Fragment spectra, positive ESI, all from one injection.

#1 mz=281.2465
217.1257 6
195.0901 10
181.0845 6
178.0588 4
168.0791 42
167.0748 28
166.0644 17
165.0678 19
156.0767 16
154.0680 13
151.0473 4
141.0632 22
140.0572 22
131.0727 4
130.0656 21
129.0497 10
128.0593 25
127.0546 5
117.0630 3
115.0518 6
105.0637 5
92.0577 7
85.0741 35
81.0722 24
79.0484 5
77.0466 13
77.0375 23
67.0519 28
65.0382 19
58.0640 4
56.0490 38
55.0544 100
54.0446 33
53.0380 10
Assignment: Ion formula probably C18H33O2+. A better scan would help confirm this. Much of the strong signal is not assigned to this ion. RT = 2.6 min

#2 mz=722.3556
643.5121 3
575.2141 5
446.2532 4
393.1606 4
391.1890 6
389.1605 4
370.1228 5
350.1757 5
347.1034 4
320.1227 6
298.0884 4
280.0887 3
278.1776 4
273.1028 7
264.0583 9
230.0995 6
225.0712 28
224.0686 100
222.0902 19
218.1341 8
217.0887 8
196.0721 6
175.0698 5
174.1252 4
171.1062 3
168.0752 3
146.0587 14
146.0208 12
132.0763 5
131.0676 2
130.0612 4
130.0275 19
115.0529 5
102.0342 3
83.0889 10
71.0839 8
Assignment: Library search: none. Tentative formulas, best first: C33H56NO16+ (91% of fragment height). By mass alone: 71.0839 C5H11+. RT = 2.9 min

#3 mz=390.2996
152.0998 3
147.0212 3
124.0769 3
121.0824 12
120.0799 100 C8H10N+
104.0583 6
103.0538 57 C8H7+
95.0806 3
93.0690 8 C7H9+
91.0527 10 C7H7+
80.0496 2
79.0536 20 C6H7+
79.0022 4
77.0378 14 C6H5+
67.0537 4
57.0695 20 C4H9+
55.0535 16 C4H7+
Assignment: Tentatively Phe-C15:0, CCCCCCCCCCCCCCC(=O)NC(Cc1ccccc1)C(=O)O or a related isomer (C24H39NO3, [M+H]+). Confidence 0.66. RT = 2.7 min.
Chance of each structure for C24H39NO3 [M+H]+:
  Phe-C15:0, CCCCCCCCCCCCCCC(=O)NC(Cc1ccccc1)C(=O)O (66%)
  none of these (34%)

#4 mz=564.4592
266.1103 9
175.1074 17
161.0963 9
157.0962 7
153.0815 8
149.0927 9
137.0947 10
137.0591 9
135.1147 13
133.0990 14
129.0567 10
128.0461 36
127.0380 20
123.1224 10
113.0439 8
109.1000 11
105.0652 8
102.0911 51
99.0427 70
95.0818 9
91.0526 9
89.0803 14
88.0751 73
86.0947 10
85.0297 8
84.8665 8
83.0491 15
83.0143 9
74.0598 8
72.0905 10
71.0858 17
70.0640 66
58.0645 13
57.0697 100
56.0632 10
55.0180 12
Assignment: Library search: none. No confident formula. By mass alone: 88.0751 C4H10NO+, 86.0947 C5H12N+, 85.0297 C4H5O2+, 74.0598 C3H8NO+, 71.0858 C5H11+, 70.0640 C4H8N+, 58.0645 C3H8N+, 57.0697 C4H9+, 55.0180 C3H3O+. RT = 3.1 min

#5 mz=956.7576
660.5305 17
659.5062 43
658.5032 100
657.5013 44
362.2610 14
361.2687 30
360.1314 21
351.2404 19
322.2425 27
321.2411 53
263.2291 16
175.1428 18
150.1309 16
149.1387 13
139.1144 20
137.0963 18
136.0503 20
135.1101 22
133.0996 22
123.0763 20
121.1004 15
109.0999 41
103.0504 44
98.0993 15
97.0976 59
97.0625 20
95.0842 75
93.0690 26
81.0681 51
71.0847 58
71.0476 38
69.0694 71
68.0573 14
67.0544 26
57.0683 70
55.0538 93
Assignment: Ion formula probably C57H104NaO9+. RT = 3.5 min

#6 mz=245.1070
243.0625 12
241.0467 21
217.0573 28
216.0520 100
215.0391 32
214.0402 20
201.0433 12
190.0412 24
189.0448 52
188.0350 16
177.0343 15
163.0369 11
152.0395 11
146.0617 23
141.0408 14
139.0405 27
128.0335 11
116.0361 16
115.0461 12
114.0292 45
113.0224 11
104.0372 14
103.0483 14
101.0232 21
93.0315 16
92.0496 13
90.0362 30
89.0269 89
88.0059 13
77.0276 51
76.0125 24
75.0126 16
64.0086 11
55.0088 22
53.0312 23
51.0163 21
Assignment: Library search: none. No confident formula. Losses from the precursor: C4H8 to 189.0448. By mass alone: 103.0483 C3H7N2O2+, 92.0496 C6H6N+. RT = 1.5 min

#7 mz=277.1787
187.1088 24
183.0356 15
180.0808 8
173.0924 11
170.1136 14
141.0658 33
140.0449 17
131.0415 15
129.0684 17 C10H9+
128.0635 28
127.0533 16 C10H7+
121.0585 16
117.0646 31
116.0590 9
115.0533 27 C9H7+
115.0229 12
107.0514 43
105.0740 26
104.0577 18
103.0512 29
93.0723 11
91.0549 67 C7H7+
89.0350 17
82.0718 17
81.0648 5
79.0489 31
77.0375 100 C6H5+
70.0329 13
67.0528 49 C5H7+
65.0386 82 C5H5+
57.0684 85 C4H9+
55.0543 43 C4H7+
55.0171 13 C3H3O+
53.0394 69 C4H5+
Assignment: Ion C17H25O3+, likely [M+H]+ of C17H24O3; structure open. Confidence 0.73. RT = 2.5 min

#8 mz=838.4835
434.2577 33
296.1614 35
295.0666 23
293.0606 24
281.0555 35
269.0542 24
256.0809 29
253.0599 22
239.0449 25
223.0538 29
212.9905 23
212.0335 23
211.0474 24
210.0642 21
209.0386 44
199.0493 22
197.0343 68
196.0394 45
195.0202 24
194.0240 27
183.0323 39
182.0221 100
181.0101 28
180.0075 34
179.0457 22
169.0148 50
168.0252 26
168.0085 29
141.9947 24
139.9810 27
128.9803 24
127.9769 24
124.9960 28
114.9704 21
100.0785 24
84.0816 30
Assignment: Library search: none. No confident formula. By mass alone: 84.0816 C5H10N+. RT = 2.4 min

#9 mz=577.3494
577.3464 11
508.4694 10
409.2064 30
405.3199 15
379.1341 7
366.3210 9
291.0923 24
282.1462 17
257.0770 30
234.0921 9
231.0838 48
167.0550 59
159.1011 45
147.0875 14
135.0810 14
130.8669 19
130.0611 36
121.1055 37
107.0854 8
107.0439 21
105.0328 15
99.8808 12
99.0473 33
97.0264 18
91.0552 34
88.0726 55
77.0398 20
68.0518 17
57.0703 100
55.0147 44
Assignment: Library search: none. No confident formula. By mass alone: 107.0854 C8H11+, 57.0703 C4H9+. RT = 3.0 min

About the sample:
Species: Antarctic bacteria
Acquired on: Agilent QTOF
Sample metadata: medium: M2; treatment: lipopolysaccharide (LPS)
Project: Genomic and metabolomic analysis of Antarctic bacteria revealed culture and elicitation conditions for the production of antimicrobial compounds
